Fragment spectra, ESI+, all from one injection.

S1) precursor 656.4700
57.0703 | 0.37 "C4H9+"
67.0545 | 0.20 "C5H7+"
69.0702 | 0.20 "C5H9+"
71.0857 | 0.40 "C5H11+"
73.0286 | 1.00 "C3H5O2+"
81.0699 | 0.32 "C6H9+"
83.0864 | 0.27 "C6H11+"
85.1012 | 0.25 "C6H13+"
89.0596 | 0.57
93.0697 | 0.25 "C7H9+"
95.0855 | 0.39 "C7H11+"
97.0657 | 0.19 "C6H9O+"
97.1012 | 0.29 "C7H13+"
99.0450 | 0.20 "C5H7O2+"
107.0855 | 0.28 "C8H11+"
109.0660 | 0.20
109.1012 | 0.37 "C8H13+"
111.0816 | 0.18 "C7H11O+"
121.1026 | 0.25
123.0818 | 0.28
125.0977 | 0.46
133.0874 | 0.21
149.0961 | 0.21 "C10H13O+"
153.0928 | 0.20
167.1088 | 0.18
189.1125 | 0.25 "C9H17O4+"
227.1311 | 0.29 "C15H17NO+•"
447.3467 | 0.25 "C28H47O4+"
ID: Best ion formula, uncertain: C36H66NO9+. Another ion of the same compound would help confirm this. Retention 342 s.

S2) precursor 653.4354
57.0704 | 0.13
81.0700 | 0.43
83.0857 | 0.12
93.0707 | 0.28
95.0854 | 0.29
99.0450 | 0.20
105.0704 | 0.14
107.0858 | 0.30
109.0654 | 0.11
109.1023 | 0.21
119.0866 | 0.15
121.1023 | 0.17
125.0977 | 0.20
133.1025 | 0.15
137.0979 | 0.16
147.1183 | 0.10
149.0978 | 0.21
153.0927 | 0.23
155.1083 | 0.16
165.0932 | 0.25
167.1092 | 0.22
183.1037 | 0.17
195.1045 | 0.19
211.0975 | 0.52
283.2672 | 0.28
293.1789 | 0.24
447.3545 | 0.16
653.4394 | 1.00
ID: Low-mass fragments fit 121.1023 C9H13+, 119.0866 C9H11+, 109.1023 C8H13+, 109.0654 C7H9O+, 107.0858 C8H11+, 105.0704 C8H9+, 99.0450 C5H7O2+, 95.0854 C7H11+, 93.0707 C7H9+, 83.0857 C6H11+, 81.0700 C6H9+, 57.0704 C4H9+. Retention 344 s.

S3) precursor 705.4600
57.0706 | 0.19 "C4H9+"
59.0498 | 0.06 "C3H7O+"
69.0705 | 0.07 "C5H9+"
71.0863 | 0.20 "C5H11+"
73.0285 | 0.44 "C3H5O2+"
81.0706 | 0.18 "C6H9+"
83.0863 | 0.21 "C6H11+"
85.1017 | 0.07 "C6H13+"
87.0447 | 0.07 "C4H7O2+"
89.0603 | 0.08
93.0707 | 0.17 "C7H9+"
95.0862 | 0.21 "C7H11+"
97.1021 | 0.20 "C7H13+"
99.0445 | 0.07 "C5H7O2+"
107.0866 | 0.16 "C8H11+"
109.1024 | 0.20
111.0813 | 0.07 "C7H11O+"
121.1020 | 0.10 "C9H13+"
123.0814 | 0.06
125.0964 | 0.30
133.0864 | 0.09
133.1023 | 0.07 "C10H13+"
165.0920 | 0.08 "C10H13O2+"
189.1141 | 0.17
211.0968 | 0.20 "C11H15O4+"
227.1309 | 0.21
517.3603 | 0.07
705.4550 | 1.00 "precursor"
ID: Best ion formula, uncertain: C38H66NaO10+. Another ion of the same compound would help confirm this. Retention 344 s.

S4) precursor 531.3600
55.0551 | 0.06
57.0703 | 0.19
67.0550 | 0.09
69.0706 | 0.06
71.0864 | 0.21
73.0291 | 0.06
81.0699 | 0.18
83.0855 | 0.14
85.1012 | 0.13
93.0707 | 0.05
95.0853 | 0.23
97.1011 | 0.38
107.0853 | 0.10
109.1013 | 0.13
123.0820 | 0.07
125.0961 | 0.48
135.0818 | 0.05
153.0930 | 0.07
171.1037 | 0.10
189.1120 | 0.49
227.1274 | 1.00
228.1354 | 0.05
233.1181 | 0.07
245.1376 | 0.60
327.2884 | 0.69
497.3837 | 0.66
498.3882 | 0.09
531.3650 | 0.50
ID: Low-mass fragments fit 109.1013 C8H13+, 107.0853 C8H11+, 97.1011 C7H13+, 95.0853 C7H11+, 93.0707 C7H9+, 85.1012 C6H13+, 83.0855 C6H11+, 81.0699 C6H9+, 73.0291 C3H5O2+, 71.0864 C5H11+, 69.0706 C5H9+, 67.0550 C5H7+, 57.0703 C4H9+, 55.0551 C4H7+. Retention 345 s.

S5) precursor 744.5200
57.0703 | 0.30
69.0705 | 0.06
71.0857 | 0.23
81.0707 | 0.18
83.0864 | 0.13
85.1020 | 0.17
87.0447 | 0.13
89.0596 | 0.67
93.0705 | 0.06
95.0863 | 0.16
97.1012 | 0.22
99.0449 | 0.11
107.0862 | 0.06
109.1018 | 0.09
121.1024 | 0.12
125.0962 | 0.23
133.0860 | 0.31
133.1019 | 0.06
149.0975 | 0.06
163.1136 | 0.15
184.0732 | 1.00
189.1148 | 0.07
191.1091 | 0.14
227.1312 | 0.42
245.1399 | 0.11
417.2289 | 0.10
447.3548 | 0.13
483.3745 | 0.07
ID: Low-mass fragments fit 133.1019 C10H13+, 109.1018 C8H13+, 107.0862 C8H11+, 99.0449 C5H7O2+, 97.1012 C7H13+, 95.0863 C7H11+, 93.0705 C7H9+, 89.0596 C4H9O2+, 87.0447 C4H7O2+, 85.1020 C6H13+, 83.0864 C6H11+, 81.0707 C6H9+, 71.0857 C5H11+, 69.0705 C5H9+, 57.0703 C4H9+. Often a marker: 89.0596 (polyethylene glycol unit); isomers are possible. Retention 346 s.

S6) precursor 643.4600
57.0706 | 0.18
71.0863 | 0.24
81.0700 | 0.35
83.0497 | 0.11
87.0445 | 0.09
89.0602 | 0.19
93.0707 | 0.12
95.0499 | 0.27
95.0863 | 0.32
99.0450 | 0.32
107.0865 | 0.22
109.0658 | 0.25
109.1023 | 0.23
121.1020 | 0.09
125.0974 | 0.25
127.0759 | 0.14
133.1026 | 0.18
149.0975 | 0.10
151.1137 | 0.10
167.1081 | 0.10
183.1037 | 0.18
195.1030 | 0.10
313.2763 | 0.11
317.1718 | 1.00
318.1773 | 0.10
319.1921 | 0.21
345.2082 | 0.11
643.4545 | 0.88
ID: Low-mass fragments fit 127.0759 C7H11O2+, 121.1020 C9H13+, 109.1023 C8H13+, 109.0658 C7H9O+, 107.0865 C8H11+, 99.0450 C5H7O2+, 95.0863 C7H11+, 95.0499 C6H7O+, 93.0707 C7H9+, 89.0602 C4H9O2+, 87.0445 C4H7O2+, 83.0497 C5H7O+, 81.0700 C6H9+, 71.0863 C5H11+, 57.0706 C4H9+. Often a marker: 89.0602 (polyethylene glycol unit); isomers are possible. Retention 347 s.

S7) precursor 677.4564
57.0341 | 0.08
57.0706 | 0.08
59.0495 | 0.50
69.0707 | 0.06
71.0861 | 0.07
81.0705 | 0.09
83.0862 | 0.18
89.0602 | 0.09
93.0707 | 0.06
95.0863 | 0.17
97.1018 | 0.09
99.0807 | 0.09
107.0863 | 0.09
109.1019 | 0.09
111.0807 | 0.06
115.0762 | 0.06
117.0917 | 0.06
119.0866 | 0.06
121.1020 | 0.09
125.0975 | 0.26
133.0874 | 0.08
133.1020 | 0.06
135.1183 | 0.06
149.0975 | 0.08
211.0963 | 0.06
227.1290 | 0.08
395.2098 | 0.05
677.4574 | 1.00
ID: Low-mass fragments fit 133.1020 C10H13+, 121.1020 C9H13+, 119.0866 C9H11+, 117.0917 C6H13O2+, 115.0762 C6H11O2+, 109.1019 C8H13+, 107.0863 C8H11+, 97.1018 C7H13+, 95.0863 C7H11+, 93.0707 C7H9+, 89.0602 C4H9O2+, 83.0862 C6H11+, 81.0705 C6H9+, 71.0861 C5H11+, 69.0707 C5H9+, 59.0495 C3H7O+, 57.0706 C4H9+, 57.0341 C3H5O+. Often a marker: 89.0602 (polyethylene glycol unit); isomers are possible. Retention 348 s.

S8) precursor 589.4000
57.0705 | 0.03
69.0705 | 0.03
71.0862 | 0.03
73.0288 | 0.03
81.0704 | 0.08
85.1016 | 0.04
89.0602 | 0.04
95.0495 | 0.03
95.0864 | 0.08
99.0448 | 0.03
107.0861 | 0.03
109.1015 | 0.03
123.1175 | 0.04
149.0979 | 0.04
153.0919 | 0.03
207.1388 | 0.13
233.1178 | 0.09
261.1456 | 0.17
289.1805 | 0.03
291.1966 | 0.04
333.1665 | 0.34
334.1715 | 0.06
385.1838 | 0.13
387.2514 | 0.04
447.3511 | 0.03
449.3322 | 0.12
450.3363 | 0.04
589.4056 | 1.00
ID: Low-mass fragments fit 153.0919 C9H13O2+, 123.1175 C9H15+, 109.1015 C8H13+, 107.0861 C8H11+, 99.0448 C5H7O2+, 95.0864 C7H11+, 89.0602 C4H9O2+, 85.1016 C6H13+, 81.0704 C6H9+, 73.0288 C3H5O2+, 71.0862 C5H11+, 69.0705 C5H9+, 57.0705 C4H9+. Retention 349 s.

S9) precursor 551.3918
57.0706 | 0.01 "C4H9+"
81.0706 | 0.01 "C6H9+"
95.0862 | 0.01 "C7H11+"
97.1016 | 0.01 "C7H13+"
211.0940 | 0.11 "C9H16NaO4+"
267.1196 | 0.03 "C12H20NaO5+"
341.3052 | 0.03 "C21H41O3+"
385.1777 | 0.05
551.3916 | 1.00 "precursor"
ID: Best ion formula, uncertain: C30H56NaO7+. Retention 350 s.

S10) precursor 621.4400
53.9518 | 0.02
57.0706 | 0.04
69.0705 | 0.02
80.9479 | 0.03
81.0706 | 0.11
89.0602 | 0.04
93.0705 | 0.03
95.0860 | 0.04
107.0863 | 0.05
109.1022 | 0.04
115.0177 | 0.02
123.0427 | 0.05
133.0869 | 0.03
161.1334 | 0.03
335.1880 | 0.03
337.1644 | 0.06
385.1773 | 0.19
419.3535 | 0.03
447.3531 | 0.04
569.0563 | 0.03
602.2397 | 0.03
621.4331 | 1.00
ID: Low-mass fragments fit 161.1334 C12H17+, 109.1022 C8H13+, 107.0863 C8H11+, 95.0860 C7H11+, 93.0705 C7H9+, 89.0602 C4H9O2+, 81.0706 C6H9+, 69.0705 C5H9+, 57.0706 C4H9+. Often a marker: 89.0602 (polyethylene glycol unit); isomers are possible. Retention 351 s.

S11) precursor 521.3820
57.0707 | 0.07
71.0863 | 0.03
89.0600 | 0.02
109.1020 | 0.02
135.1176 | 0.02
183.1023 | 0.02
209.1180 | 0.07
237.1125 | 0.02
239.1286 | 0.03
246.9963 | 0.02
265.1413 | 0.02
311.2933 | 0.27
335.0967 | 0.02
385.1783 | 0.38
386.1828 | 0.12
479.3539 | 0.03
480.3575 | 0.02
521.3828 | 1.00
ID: Low-mass fragments fit 135.1176 C10H15+, 109.1020 C8H13+, 71.0863 C5H11+, 57.0707 C4H9+. Retention 352 s.

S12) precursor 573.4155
57.0705 | 0.03
59.0612 | 0.06
71.0857 | 0.11 "C5H11+"
73.0285 | 0.11 "C3H5O2+"
81.0706 | 0.07 "C6H9+"
85.1015 | 0.03
89.0596 | 0.10
97.1021 | 0.02
101.0709 | 0.11
109.1022 | 0.02
133.0870 | 0.03
177.0912 | 0.06 "C11H13O2+"
209.1190 | 0.05
233.1169 | 0.03
235.0971 | 0.02
247.2090 | 0.02
317.1380 | 0.07 "C16H22NaO5+"
317.1713 | 1.00 "C17H26NaO4+"
318.1755 | 0.19
319.1549 | 0.06
319.1917 | 0.11 "C19H27O4+"
573.4153 | 0.35 "precursor"
ID: C33H58NaO6+; most likely C33H58O6 as [M+Na]+. No structure assigned. Retention 352 s.

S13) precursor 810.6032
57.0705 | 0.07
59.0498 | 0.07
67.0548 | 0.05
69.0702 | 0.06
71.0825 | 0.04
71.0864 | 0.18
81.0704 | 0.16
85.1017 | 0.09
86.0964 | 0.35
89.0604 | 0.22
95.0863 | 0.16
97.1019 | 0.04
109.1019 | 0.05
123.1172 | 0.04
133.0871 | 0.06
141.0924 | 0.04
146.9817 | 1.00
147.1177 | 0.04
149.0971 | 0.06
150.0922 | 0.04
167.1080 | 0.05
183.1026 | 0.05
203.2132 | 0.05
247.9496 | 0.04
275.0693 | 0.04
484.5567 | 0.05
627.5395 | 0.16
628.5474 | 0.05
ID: Low-mass fragments fit 149.0971 C10H13O+, 95.0863 C7H11+, 89.0604 C4H9O2+, 86.0964 C5H12N+, 85.1017 C6H13+, 81.0704 C6H9+, 71.0864 C5H11+, 69.0702 C5H9+, 59.0498 C3H7O+, 57.0705 C4H9+. Often a marker: 89.0604 (polyethylene glycol unit), 86.0964 (leucine or isoleucine immonium); isomers are possible. Retention 352 s.

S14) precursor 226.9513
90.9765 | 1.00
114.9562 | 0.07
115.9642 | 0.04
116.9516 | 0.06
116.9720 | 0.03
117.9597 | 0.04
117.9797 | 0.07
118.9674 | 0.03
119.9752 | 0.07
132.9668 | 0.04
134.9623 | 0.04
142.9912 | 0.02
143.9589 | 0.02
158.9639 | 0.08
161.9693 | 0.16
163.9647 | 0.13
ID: Reads as inorganic or metal-containing ion. Retention 359 s.

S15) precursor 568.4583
81.0704 | 0.06 "C6H9+"
89.0603 | 0.08
90.9773 | 0.14
105.0704 | 0.06 "C8H9+"
109.0655 | 0.05 "C7H9O+"
109.1022 | 0.08 "C8H13+"
111.0812 | 0.07 "C7H11O+"
125.0958 | 0.27
133.0867 | 0.06
133.1027 | 0.18
135.0815 | 0.07
139.0769 | 0.18
139.1134 | 0.12
145.1026 | 0.06
149.0968 | 0.25 "C10H13O+"
151.0769 | 0.06
151.1137 | 0.25
153.0929 | 0.25
165.0918 | 0.06 "C10H13O2+"
167.1064 | 0.52 "C10H15O2+"
169.0870 | 0.06 "C9H13O3+"
171.0150 | 0.06
183.1043 | 0.14 "C13H13N+•"
195.1017 | 1.00 "C11H15O3+"
213.1152 | 0.17 "C14H15NO+•"
259.1706 | 0.12 "C17H23O2+"
277.1793 | 0.31 "C17H25O3+"
295.1937 | 0.17 "C20H25NO+•"
ID: C33H62NO6+; most likely C33H58O6 as [M+NH4]+. No structure assigned. This scan alone may not settle the call. Retention 361 s.

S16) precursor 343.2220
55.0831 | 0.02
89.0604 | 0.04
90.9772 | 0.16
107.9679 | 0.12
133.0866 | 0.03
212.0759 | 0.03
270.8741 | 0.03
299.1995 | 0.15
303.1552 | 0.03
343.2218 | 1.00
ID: Low-mass fragments fit 133.0866 C6H13O3+, 89.0604 C4H9O2+. Often a marker: 133.0866 (polyethylene glycol unit), 89.0604 (polyethylene glycol unit); isomers are possible. Retention 397 s.

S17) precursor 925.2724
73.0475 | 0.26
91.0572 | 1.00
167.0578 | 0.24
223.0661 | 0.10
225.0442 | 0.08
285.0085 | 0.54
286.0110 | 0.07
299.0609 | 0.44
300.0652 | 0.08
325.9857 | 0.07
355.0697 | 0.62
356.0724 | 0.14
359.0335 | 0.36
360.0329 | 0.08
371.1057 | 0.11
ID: Reads as siloxane background ion. Retention 409 s.

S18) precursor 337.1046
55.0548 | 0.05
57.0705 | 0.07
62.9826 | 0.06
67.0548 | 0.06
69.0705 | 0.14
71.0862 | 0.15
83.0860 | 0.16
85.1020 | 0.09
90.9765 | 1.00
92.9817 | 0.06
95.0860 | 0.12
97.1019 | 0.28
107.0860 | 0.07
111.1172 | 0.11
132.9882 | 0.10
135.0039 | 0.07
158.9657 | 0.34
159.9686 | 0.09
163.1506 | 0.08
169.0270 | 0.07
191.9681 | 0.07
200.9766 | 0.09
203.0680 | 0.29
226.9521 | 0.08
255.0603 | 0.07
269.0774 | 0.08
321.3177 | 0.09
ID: Best ion formula, uncertain: C18H18NaO5+. This spectrum alone may not be enough to confirm it. Retention 419 s.

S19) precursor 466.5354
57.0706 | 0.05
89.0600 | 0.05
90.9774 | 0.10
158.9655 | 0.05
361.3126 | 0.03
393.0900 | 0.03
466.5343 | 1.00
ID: Best ion formula, uncertain: C32H68N+. This scan alone may not settle the call. Retention 420 s.

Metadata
Species: Homo sapiens
Acquired on: Q Exactive
Study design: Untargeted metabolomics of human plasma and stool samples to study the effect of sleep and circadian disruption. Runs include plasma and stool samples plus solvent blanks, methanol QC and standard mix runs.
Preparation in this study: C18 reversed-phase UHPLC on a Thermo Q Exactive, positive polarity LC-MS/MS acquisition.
Method: C18 RP-UHPLC, positive mode, Q Exactive
Material: feces
Study: ONR HumanStudy
Tags: Sleep
